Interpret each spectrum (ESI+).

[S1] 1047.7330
524.3708/100%, 184.0733/87% C5H15NO4P+, 104.1068/50% C5H14NO+,
506.3609/18%, 525.3746/14%
Annotation: Composition C52H109N2O14P2+; not identified further. Class: Glycerophospholipids. Estimated probability 0.99. tR 549 s.

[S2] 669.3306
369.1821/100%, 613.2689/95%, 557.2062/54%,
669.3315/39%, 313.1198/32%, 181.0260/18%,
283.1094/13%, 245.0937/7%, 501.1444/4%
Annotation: Losses from the precursor: C4H8 to 613.2689. Tentative formulas, best first: C34H55O9P2+ (100% of fragment height). tR 543 s.

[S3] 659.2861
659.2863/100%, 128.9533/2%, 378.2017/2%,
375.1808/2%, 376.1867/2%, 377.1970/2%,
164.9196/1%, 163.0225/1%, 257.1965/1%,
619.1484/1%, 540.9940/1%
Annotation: Tentative composition C33H50NaO8P2+. This ion alone may not settle the call. tR 589 s.

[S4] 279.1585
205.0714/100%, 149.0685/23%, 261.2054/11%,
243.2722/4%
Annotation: Composition C16H23O4+; not identified further. A better scan would help confirm this. Much of the strong signal is not assigned to this ion. tR 540 s.

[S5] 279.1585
149.0232/100% C8H5O3+, 95.0852/6% C7H11+, 109.1009/5% C8H13+,
261.2202/4%, 262.1811/4%
Annotation: [M+H]+ of C16H22O4; a weak lead is Dibutyl phthalate, CCCCOC(=O)c1ccccc1C(=O)OCCCC or something close to it. Class: Benzene and substituted derivatives. Estimated probability 0.51. tR 583 s.
Candidates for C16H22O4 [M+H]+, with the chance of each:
Dibutyl phthalate, CCCCOC(=O)c1ccccc1C(=O)OCCCC: 0.51
Diisobutyl phthalate, CC(C)COC(=O)c1ccccc1C(=O)OCC(C)C: 0.07
MEHP, CCCCC(CC)COC(=O)c1ccccc1C(=O)O: 0.05
other: 0.37

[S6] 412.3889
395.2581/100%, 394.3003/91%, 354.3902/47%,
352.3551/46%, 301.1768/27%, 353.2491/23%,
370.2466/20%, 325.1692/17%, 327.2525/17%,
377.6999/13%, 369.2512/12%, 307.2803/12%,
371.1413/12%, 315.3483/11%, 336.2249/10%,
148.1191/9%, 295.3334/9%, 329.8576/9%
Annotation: Unassigned. tR 541 s.

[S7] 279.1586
149.0231/100% C8H5O3+, 95.0852/12% C7H11+, 123.1169/8% C9H15+,
261.2211/8%, 137.1324/8% C10H17+, 109.1007/8% C8H13+
Annotation: Likely formula C16H22O4 ([M+H]+, ion C16H23O4+). Class: Benzene and substituted derivatives. Estimated probability 0.99. tR 563 s.
Candidates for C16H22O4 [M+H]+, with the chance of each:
Dibutyl phthalate, CCCCOC(=O)c1ccccc1C(=O)OCCCC: 0.30
Diisobutyl phthalate, CC(C)COC(=O)c1ccccc1C(=O)OCC(C)C: 0.10
MEHP, CCCCC(CC)COC(=O)c1ccccc1C(=O)O: 0.04
other: 0.56

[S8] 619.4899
339.2497/100% C18H36NaO4+, 340.2264/12%
Annotation: Tentative composition C36H68NaO6+. A better scan would help confirm this. Estimated probability 0.85. tR 548 s.

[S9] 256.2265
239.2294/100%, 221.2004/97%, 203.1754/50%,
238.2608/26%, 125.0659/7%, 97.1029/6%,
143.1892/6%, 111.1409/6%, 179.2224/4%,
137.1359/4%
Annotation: Tentative composition C15H30NO2+. Much of the strong signal is not assigned to this ion. tR 586 s.

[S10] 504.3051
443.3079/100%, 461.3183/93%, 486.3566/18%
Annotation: Tentative composition C23H48NNaO7P+. A better scan would help confirm this. Much of the strong signal is not assigned to this ion. tR 567 s.

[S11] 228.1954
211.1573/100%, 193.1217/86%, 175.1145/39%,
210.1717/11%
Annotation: Tentative composition C13H26NO2+. A better scan would help confirm this. Much of the strong signal is not assigned to this ion. tR 592 s.

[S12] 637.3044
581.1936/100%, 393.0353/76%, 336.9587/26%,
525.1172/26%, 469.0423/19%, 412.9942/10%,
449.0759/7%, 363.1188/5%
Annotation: Tentative composition C33H51O8P2+. A better scan would help confirm this. tR 580 s.

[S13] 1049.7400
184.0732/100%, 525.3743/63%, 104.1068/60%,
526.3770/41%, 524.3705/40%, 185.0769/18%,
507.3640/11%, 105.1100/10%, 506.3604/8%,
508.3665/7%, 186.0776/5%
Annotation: Composition C52H109N2O14P2+; not identified further. The selected precursor is its M+2 isotope peak. Estimated probability 0.95. tR 551 s.

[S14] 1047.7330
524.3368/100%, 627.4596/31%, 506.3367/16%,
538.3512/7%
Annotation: Composition C52H109N2O14P2+; not identified further. A better scan would help confirm this. Much of the strong signal is not assigned to this ion. tR 550 s.

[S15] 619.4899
619.4904/100% C36H68NaO6+ (precursor), 339.2502/61% C18H36NaO4+, 337.2347/4% C18H34NaO4+
Annotation: Tentative composition C36H68NaO6+. A better scan would help confirm this. Estimated probability 0.84. tR 548 s.

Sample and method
Organism: Homo sapiens
MS platform: LTQ Velos ETD
Material: blood plasma
Clinical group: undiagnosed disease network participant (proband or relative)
Method: LC-MS/MS lipidomics positive mode
Project: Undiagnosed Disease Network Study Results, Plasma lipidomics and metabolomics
